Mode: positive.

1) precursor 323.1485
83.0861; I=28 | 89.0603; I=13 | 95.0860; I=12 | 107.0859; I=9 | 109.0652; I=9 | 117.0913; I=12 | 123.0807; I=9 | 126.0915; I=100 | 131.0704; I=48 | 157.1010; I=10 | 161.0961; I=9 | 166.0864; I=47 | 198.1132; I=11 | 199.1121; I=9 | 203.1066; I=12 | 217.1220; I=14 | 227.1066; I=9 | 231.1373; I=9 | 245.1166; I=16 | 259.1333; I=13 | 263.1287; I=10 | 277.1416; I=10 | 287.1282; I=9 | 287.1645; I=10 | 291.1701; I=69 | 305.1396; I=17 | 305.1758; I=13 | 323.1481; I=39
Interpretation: Likely formula C17H22O6 ([M+H]+, ion C17H23O6+). tR 5.8 min.

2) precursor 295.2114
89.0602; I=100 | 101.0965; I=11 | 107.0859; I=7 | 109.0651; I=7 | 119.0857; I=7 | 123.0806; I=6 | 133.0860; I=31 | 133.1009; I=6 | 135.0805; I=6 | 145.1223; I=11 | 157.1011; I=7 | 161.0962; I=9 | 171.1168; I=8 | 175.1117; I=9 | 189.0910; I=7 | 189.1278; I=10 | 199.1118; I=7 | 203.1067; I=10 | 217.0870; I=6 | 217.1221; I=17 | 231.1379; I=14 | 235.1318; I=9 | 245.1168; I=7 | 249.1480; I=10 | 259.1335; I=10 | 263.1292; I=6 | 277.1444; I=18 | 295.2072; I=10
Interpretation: [M+H]+ of C14H30O6; a weak lead is 2-[2-[2-[2-(2-butoxyethoxy)ethoxy]ethoxy]ethoxy]ethanol, CCCCOCCOCCOCCOCCOCCO or something close to it. (p = 0.51). tR 5.8 min.
Peak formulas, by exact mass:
89.0602 = C4H9O2+
101.0965 = C6H13O+
107.0859 = C8H11+
109.0651 = C7H9O+
119.0857 = C9H11+
123.0806 = C8H11O+
135.0805 = C9H11O+
145.1223 = C8H17O2+
157.1011 = C12H13+
161.0962 = C11H13O+
Candidates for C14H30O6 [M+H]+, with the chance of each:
41% 2-[2-[2-[2-(2-butoxyethoxy)ethoxy]ethoxy]ethoxy]ethanol, CCCCOCCOCCOCCOCCOCCO
59% something else

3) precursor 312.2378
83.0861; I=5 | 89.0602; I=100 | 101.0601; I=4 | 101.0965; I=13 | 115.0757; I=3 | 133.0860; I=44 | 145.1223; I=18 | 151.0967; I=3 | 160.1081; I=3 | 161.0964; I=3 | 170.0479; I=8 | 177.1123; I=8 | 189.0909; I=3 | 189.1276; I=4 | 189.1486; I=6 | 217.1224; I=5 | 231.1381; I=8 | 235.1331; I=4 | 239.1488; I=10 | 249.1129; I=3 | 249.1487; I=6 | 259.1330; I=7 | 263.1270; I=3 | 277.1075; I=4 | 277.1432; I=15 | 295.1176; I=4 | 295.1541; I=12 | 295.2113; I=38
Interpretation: [M+NH4]+ of C14H30O6; best candidate, uncertain: 2-[2-[2-[2-(2-butoxyethoxy)ethoxy]ethoxy]ethoxy]ethanol, CCCCOCCOCCOCCOCCOCCO. Likely class: Organooxygen compounds. (p = 0.63). tR 5.9 min.
Peak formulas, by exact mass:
83.0861 = C6H11+
89.0602 = C4H9O2+
101.0965 = C6H13O+
145.1223 = C8H17O2+
239.1488 = C10H23O6+ (loss of C4H11N)
295.2113 = C14H31O6+ (loss of NH3)
Candidates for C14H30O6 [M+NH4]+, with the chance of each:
63% 2-[2-[2-[2-(2-butoxyethoxy)ethoxy]ethoxy]ethoxy]ethanol, CCCCOCCOCCOCCOCCOCCO
37% something else

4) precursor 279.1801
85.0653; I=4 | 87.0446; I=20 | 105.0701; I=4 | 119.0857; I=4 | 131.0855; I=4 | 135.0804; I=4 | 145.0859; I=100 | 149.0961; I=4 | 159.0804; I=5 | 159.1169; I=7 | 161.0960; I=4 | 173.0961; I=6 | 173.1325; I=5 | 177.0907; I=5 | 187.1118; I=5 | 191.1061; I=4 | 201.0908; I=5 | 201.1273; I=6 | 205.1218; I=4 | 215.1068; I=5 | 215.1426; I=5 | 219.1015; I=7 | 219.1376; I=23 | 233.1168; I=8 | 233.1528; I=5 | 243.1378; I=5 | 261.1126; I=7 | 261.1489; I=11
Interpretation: Likely formula C13H26O6 ([M+H]+, ion C13H27O6+). (p = 0.88). tR 5.9 min.
Peak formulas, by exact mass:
87.0446 = C4H7O2+
131.0855 = C10H11+
135.0804 = C9H11O+
145.0859 = C7H13O3+
159.1169 = C12H15+
177.0907 = C11H13O2+
191.1061 = C12H15O2+ (loss of CH12O4)

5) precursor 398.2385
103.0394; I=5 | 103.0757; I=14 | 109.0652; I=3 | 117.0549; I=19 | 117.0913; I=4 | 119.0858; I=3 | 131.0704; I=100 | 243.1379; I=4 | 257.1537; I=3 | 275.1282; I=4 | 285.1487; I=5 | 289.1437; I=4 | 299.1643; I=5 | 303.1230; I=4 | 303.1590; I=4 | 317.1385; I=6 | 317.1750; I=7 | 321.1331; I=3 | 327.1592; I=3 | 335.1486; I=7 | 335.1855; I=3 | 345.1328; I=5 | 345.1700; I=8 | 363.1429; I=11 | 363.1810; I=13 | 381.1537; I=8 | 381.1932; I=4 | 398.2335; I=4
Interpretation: Ion formula probably C17H36NO9+. (p = 0.65). tR 6.0 min.
Peak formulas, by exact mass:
103.0394 = C4H7O3+
103.0757 = C5H11O2+
117.0549 = C5H9O3+
131.0704 = C6H11O3+

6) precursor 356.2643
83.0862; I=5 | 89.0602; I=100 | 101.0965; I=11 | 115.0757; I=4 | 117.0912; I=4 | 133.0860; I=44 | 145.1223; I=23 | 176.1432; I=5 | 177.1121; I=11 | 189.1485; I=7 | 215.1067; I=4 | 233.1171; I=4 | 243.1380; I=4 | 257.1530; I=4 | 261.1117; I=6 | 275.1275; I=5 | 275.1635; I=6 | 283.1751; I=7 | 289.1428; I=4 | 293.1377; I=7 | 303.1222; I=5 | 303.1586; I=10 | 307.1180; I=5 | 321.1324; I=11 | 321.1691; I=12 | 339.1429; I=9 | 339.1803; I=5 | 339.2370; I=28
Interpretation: [M+NH4]+ of C16H34O7; a weak lead is CCCCOCCOCCOCCOCCOCCOCCO or something close to it. Likely class: Organooxygen compounds. (p = 0.51). tR 6.0 min.
Peak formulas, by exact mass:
83.0862 = C6H11+
89.0602 = C4H9O2+
101.0965 = C6H13O+
145.1223 = C8H17O2+
176.1432 = C12H18N+
177.1121 = C8H17O4+
189.1485 = C10H21O3+
283.1751 = C12H27O7+ (loss of C4H11N)
339.2370 = C16H35O7+ (loss of NH3)
Candidates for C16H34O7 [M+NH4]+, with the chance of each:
35% CCCCOCCOCCOCCOCCOCCOCCO
3% CC(C)COCCOCCOCCOCCOCCOCCO
62% something else

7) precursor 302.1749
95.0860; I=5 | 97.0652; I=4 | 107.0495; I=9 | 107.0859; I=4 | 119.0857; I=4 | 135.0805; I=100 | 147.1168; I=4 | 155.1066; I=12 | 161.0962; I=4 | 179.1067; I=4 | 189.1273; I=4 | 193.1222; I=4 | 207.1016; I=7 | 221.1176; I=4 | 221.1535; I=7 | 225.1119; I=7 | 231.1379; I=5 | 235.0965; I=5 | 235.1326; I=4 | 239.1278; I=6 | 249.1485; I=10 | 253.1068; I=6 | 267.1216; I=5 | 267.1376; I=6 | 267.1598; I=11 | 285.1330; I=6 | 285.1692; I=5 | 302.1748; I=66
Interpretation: Likely formula C18H20O3 ([M+NH4]+, ion C18H24NO3+). (p = 0.85). tR 6.0 min.
Peak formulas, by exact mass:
95.0860 = C7H11+
97.0652 = C6H9O+
107.0495 = C7H7O+
107.0859 = C8H11+
119.0857 = C9H11+
135.0805 = C9H11O+
155.1066 = C9H15O2+
179.1067 = C11H15O2+
189.1273 = C13H17O+
207.1016 = C12H15O3+ (loss of C6H9N)
221.1176 = C13H17O3+ (loss of C5H7N)
221.1535 = C14H21O2+ (loss of C4H3NO)
231.1379 = C15H19O2+ (loss of C3H5NO)
249.1485 = C15H21O3+ (loss of C3H3N)
267.1376 = C18H19O2+ (loss of H2O + NH3)
302.1748 = C18H24NO3+ precursor

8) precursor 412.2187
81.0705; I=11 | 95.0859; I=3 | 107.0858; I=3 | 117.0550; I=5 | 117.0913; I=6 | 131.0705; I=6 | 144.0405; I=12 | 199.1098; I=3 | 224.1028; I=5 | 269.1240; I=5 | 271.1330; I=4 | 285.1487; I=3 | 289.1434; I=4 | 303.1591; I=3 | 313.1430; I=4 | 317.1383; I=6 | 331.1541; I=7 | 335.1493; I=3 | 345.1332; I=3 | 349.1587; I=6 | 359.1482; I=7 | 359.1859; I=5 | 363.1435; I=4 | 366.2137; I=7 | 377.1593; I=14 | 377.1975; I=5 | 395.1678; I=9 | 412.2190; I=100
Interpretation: Precursor loses CH2O2 to 366.2137. Fragments with one fitting formula: 131.0705 C6H11O3+, 117.0913 C6H13O2+, 117.0550 C5H9O3+, 107.0858 C8H11+, 95.0859 C7H11+. tR 6.2 min.

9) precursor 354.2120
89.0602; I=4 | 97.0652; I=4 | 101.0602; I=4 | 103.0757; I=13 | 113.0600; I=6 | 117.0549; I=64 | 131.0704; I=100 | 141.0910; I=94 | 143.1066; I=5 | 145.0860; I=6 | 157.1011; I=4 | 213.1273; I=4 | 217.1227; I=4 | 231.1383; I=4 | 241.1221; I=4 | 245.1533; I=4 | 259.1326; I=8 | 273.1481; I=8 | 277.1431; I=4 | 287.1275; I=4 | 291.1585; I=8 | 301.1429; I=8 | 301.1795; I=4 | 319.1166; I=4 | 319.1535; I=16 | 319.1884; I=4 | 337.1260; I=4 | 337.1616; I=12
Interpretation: Likely formula C15H28O8 ([M+NH4]+, ion C15H32NO8+). (p = 0.82). tR 6.2 min.
Peak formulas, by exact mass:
89.0602 = C4H9O2+
97.0652 = C6H9O+
101.0602 = C5H9O2+
103.0757 = C5H11O2+
113.0600 = C6H9O2+
117.0549 = C5H9O3+
131.0704 = C6H11O3+
141.0910 = C8H13O2+
143.1066 = C8H15O2+
145.0860 = C7H13O3+
157.1011 = C12H13+

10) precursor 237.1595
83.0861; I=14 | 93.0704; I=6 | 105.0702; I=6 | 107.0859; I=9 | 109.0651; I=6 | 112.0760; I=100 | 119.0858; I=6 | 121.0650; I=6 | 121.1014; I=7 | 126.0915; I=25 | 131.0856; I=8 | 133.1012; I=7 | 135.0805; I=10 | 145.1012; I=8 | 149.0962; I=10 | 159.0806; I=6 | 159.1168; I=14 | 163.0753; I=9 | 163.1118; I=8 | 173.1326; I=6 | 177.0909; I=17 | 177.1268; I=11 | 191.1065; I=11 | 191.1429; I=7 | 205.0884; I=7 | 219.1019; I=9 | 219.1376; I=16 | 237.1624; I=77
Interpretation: Fragments with one fitting formula: 173.1326 C13H17+, 163.1118 C11H15O+, 159.1168 C12H15+, 149.0962 C10H13O+, 145.1012 C11H13+, 135.0805 C9H11O+, 131.0856 C10H11+, 126.0915 C7H12NO+, 121.0650 C8H9O+, 119.0858 C9H11+, 112.0760 C6H10NO+, 109.0651 C7H9O+, 107.0859 C8H11+, 105.0702 C8H9+. Candidate ion formulas, none certain: C13H21N2O2+, score 0.41. tR 6.2 min.

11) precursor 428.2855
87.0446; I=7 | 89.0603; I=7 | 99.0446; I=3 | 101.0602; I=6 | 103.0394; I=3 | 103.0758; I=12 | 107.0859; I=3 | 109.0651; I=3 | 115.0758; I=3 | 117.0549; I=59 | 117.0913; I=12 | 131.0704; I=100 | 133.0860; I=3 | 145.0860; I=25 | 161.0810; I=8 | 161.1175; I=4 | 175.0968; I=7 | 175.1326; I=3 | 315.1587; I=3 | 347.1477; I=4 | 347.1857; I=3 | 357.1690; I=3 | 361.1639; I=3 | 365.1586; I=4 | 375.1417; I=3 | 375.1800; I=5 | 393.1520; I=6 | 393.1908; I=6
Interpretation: Likely formula C19H38O9 ([M+NH4]+, ion C19H42NO9+). (p = 0.83). tR 6.2 min.
Peak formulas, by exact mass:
87.0446 = C4H7O2+
89.0603 = C4H9O2+
101.0602 = C5H9O2+
103.0758 = C5H11O2+
117.0549 = C5H9O3+
117.0913 = C6H13O2+
131.0704 = C6H11O3+
145.0860 = C7H13O3+
161.0810 = C7H13O4+
161.1175 = C8H17O3+
175.0968 = C8H15O4+
Candidates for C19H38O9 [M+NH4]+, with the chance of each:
18% COC(=O)CCOCCOCCOCCOCCOCCOCCOC(C)C
14% CCOCCOCCOCCOCCOCCOCCOCCC(=O)OCC
68% something else

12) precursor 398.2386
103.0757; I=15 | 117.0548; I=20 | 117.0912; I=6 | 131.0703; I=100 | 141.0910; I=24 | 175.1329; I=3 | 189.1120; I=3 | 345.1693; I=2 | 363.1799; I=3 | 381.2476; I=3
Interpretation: Likely formula C17H32O9 ([M+NH4]+, ion C17H36NO9+). (p = 0.72). tR 6.3 min.
Peak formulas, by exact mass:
103.0757 = C5H11O2+
117.0548 = C5H9O3+
117.0912 = C6H13O2+
131.0703 = C6H11O3+
141.0910 = C8H13O2+

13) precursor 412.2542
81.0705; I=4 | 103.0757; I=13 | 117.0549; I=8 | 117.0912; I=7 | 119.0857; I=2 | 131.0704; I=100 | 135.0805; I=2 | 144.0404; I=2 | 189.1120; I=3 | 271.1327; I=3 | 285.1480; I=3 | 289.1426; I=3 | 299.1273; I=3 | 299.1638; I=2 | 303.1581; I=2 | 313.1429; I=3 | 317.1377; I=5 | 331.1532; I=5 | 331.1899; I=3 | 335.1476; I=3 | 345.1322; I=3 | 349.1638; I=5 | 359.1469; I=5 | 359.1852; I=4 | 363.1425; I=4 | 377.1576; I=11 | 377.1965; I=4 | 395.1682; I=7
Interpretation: Likely formula C18H34O9 ([M+NH4]+, ion C18H38NO9+). (p = 0.90). tR 6.3 min.
Peak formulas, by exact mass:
103.0757 = C5H11O2+
117.0549 = C5H9O3+
117.0912 = C6H13O2+
131.0704 = C6H11O3+

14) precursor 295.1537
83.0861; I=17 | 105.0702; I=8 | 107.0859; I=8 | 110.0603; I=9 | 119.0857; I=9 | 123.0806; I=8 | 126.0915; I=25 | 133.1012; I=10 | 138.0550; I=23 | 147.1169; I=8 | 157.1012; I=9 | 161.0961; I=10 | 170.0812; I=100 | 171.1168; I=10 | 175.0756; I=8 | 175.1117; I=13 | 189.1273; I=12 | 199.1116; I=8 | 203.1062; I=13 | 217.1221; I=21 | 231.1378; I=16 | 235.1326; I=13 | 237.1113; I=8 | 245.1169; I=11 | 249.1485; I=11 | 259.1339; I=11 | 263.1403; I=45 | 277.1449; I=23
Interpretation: Likely formula C16H22O5 ([M+H]+, ion C16H23O5+). tR 6.4 min.

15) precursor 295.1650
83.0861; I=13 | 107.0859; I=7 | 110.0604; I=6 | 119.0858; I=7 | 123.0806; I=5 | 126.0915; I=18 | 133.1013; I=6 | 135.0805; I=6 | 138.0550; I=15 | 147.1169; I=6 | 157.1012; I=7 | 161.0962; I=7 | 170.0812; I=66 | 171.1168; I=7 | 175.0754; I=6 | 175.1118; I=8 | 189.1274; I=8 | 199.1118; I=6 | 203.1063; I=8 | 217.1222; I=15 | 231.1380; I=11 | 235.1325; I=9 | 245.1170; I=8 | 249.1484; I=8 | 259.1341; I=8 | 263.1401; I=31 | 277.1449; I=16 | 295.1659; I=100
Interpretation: Ion formula probably C15H23N2O4+. (p = 0.61). tR 6.4 min.
Peak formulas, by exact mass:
83.0861 = C6H11+
107.0859 = C8H11+
110.0604 = C6H8NO+
119.0858 = C9H11+
123.0806 = C8H11O+
126.0915 = C7H12NO+
135.0805 = C9H11O+
138.0550 = C7H8NO2+
147.1169 = C11H15+
157.1012 = C12H13+
161.0962 = C11H13O+
170.0812 = C8H12NO3+
171.1168 = C13H15+
175.0754 = C11H11O2+
175.1118 = C12H15O+
189.1274 = C13H17O+
199.1118 = C14H15O+ (loss of CH8N2O3)
203.1063 = C13H15O2+ (loss of C2H8N2O2)
217.1222 = C14H17O2+ (loss of CH6N2O2)
235.1325 = C14H19O3+ (loss of CH4N2O)
263.1401 = C14H19N2O3+ (loss of CH4O)
295.1659 = C15H23N2O4+ precursor

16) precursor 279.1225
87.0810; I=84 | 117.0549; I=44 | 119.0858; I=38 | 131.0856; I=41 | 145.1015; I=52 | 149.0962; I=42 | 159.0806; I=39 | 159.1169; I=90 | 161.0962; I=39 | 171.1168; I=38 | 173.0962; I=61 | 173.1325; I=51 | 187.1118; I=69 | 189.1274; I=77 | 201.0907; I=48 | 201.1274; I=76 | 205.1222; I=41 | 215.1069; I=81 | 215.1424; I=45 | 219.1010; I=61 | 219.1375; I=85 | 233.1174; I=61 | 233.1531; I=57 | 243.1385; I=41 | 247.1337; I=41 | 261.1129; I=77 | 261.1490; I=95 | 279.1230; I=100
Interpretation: Likely formula C15H18O5 ([M+H]+, ion C15H19O5+). This scan alone may not settle the call. (p = 0.90). tR 6.5 min.
Peak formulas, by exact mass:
87.0810 = C5H11O+
117.0549 = C5H9O3+
119.0858 = C9H11+
131.0856 = C10H11+
145.1015 = C11H13+
149.0962 = C10H13O+
159.0806 = C11H11O+
159.1169 = C12H15+
161.0962 = C11H13O+
171.1168 = C13H15+
173.0962 = C12H13O+
173.1325 = C13H17+
187.1118 = C13H15O+ (loss of C2H4O4)
189.1274 = C13H17O+ (loss of C2H2O4)
201.0907 = C13H13O2+ (loss of C2H6O3)
201.1274 = C14H17O+ (loss of CH2O4)
205.1222 = C13H17O2+ (loss of C2H2O3)
215.1069 = C14H15O2+ (loss of CH2O2 + H2O)
219.1010 = C13H15O3+ (loss of C2H4O2)
233.1174 = C14H17O3+ (loss of CH2O2)
261.1129 = C15H17O4+ (loss of H2O)
279.1230 = C15H19O5+ precursor

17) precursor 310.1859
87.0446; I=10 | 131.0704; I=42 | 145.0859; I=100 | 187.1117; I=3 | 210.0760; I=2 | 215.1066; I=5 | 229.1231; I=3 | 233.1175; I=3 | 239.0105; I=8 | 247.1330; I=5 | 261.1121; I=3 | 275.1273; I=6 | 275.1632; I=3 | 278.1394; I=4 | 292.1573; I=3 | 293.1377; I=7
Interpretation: Fragments with one fitting formula: 145.0859 C7H13O3+, 131.0704 C6H11O3+. Candidate ion formulas, none certain: C13H28NO7+, score 0.09. tR 6.6 min.

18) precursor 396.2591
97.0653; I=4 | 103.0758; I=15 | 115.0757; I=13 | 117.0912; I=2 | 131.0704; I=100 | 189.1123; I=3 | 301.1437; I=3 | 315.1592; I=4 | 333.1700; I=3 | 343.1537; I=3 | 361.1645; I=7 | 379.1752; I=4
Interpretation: Ion formula probably C18H38NO8+. (p = 0.53). tR 6.6 min.
Peak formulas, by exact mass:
103.0758 = C5H11O2+
115.0757 = C6H11O2+
131.0704 = C6H11O3+

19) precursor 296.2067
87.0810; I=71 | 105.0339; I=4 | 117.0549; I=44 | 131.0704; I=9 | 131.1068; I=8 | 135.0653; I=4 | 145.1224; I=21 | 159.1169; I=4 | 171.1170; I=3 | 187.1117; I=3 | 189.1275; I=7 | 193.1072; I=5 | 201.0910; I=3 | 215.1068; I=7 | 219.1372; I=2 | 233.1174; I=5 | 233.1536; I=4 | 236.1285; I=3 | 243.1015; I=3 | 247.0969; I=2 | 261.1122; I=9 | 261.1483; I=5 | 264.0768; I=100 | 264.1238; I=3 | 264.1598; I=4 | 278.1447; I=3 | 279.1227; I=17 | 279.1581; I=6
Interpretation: Likely formula C13H26O6 ([M+NH4]+, ion C13H30NO6+). (p = 0.94). tR 6.6 min.
Peak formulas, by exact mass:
87.0810 = C5H11O+
117.0549 = C5H9O3+
131.0704 = C6H11O3+
131.1068 = C7H15O2+
135.0653 = C5H11O4+
145.1224 = C8H17O2+
193.1072 = C8H17O5+

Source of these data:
Source given for the study: environmental samples
MS platform: Q Exactive
Preparation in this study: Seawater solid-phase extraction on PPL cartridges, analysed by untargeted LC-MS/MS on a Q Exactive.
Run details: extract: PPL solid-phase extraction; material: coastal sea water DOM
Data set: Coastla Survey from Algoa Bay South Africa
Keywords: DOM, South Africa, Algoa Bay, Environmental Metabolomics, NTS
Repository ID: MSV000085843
